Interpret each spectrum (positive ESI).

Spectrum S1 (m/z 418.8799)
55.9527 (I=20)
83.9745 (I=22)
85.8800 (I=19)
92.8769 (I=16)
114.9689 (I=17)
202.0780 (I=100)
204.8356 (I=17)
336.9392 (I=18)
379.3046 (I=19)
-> Likely inorganic or metal-containing ion. The spectrum may be mixed. Eluted at 1461 s. Energy setting: 23.

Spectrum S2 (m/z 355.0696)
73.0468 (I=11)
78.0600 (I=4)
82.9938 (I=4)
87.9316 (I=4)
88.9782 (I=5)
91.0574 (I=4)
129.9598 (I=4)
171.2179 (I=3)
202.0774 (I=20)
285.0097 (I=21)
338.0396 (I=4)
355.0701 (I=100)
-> Likely siloxane background ion. Eluted at 1461 s. Energy setting: 23.

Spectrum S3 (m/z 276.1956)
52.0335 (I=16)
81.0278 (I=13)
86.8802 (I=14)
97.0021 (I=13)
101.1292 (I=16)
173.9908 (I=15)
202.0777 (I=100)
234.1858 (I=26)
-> Ion C17H26NO2+, likely [M+H]+ of C17H25NO2; structure open. Some main peaks are unassigned, so the spectrum may be mixed. Eluted at 1461 s. Energy setting: 23.

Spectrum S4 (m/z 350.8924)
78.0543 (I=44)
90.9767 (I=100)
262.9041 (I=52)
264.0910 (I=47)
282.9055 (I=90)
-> Likely inorganic or metal-containing ion. Eluted at 1463 s. Energy setting: 23.

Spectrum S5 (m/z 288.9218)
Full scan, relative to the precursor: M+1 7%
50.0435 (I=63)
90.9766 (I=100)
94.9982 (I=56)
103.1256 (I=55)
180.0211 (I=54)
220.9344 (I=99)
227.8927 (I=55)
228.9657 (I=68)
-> Likely inorganic or metal-containing ion. This scan alone may not settle the call. Eluted at 1464 s. Energy setting: 23.

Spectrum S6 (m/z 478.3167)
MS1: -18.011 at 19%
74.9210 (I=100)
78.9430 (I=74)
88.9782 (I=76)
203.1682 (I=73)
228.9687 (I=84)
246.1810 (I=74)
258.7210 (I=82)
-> Best ion formula, uncertain: C27H44NO6+. This scan alone may not settle the call. Some main peaks are unassigned, so the spectrum may be mixed. Eluted at 1468 s. Energy setting: 23.

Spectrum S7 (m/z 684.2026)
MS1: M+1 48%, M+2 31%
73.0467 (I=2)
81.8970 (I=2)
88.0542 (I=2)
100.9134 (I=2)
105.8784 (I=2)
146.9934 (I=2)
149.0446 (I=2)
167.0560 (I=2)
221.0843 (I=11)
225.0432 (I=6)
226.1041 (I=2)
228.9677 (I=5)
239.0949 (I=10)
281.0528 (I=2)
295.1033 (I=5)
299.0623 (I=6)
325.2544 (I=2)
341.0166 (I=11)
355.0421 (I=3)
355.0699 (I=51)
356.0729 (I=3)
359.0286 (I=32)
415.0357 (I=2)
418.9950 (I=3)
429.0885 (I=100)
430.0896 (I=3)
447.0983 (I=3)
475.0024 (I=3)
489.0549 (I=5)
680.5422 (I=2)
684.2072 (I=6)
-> Likely siloxane background ion. Eluted at 1469 s. Energy setting: 23.

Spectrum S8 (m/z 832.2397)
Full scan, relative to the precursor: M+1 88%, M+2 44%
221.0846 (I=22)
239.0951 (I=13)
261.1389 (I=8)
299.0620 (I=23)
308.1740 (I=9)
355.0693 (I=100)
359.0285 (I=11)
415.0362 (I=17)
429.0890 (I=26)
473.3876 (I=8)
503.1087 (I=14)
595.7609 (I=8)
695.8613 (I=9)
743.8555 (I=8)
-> Likely siloxane background ion. Eluted at 1469 s. Energy setting: 23.

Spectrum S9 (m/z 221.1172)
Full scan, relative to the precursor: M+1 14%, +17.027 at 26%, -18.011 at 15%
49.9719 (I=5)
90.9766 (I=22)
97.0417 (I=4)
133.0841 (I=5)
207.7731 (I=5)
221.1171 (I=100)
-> Best ion formula, uncertain: C13H17O3+. Possibly formed in the source. Eluted at 1470 s. Energy setting: 23.

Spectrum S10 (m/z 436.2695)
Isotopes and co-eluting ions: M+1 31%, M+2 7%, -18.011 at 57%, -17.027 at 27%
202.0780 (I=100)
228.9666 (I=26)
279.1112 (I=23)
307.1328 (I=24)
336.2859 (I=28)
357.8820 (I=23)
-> Best ion formula, uncertain: C24H38NO6+. This scan alone may not settle the call. Eluted at 1476 s. Energy setting: 23.

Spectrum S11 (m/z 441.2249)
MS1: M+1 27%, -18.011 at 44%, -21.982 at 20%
52.9768 (I=3)
103.1275 (I=3)
144.1657 (I=4)
147.1813 (I=4)
202.0780 (I=17) <C16H10+•>
379.7079 (I=3)
441.2243 (I=100) <C24H34NaO6+ (precursor)>
-> Best ion formula, uncertain: C24H34NaO6+. This ion alone may not settle the call. Eluted at 1476 s. Energy setting: 23.

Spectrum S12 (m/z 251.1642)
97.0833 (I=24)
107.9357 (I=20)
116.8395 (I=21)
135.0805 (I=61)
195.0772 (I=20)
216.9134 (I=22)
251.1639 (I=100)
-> Best ion formula, uncertain: C15H23O3+. Eluted at 1478 s. Energy setting: 23.

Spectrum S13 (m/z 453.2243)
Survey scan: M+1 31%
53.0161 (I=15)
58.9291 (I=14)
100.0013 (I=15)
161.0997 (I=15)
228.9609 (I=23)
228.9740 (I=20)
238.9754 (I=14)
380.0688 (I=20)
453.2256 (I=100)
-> Best ion formula, uncertain: C25H34NaO6+. Eluted at 1480 s. Energy setting: 23.

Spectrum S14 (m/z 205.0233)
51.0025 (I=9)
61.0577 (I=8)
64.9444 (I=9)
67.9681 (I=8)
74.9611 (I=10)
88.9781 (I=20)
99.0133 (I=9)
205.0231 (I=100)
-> Likely inorganic or metal-containing ion. The spectrum may be mixed. Eluted at 1481 s. Energy setting: 23.

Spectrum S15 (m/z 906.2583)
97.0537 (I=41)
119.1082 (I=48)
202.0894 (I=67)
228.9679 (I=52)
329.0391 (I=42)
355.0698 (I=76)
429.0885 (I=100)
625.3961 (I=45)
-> Likely siloxane background ion. This scan alone may not settle the call. The spectrum may be mixed. Eluted at 1489 s. Energy setting: 23.

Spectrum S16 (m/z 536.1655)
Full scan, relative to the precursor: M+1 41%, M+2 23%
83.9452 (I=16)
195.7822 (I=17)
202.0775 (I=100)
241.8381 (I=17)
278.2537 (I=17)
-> Likely siloxane background ion. This scan alone may not settle the call. Eluted at 1491 s. Energy setting: 23.

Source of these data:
Organism: Homo sapiens
Instrument: Thermo Orbitrap Exploris 240
Preparation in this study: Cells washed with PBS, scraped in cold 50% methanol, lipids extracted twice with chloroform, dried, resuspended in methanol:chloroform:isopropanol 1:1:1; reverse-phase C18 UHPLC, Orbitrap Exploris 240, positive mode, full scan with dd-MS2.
Material: cultured fibroblast cells
Time: 24 hours post infection
Strain: HFF-hTERT fibroblasts
Treatment: mock infection
Sample: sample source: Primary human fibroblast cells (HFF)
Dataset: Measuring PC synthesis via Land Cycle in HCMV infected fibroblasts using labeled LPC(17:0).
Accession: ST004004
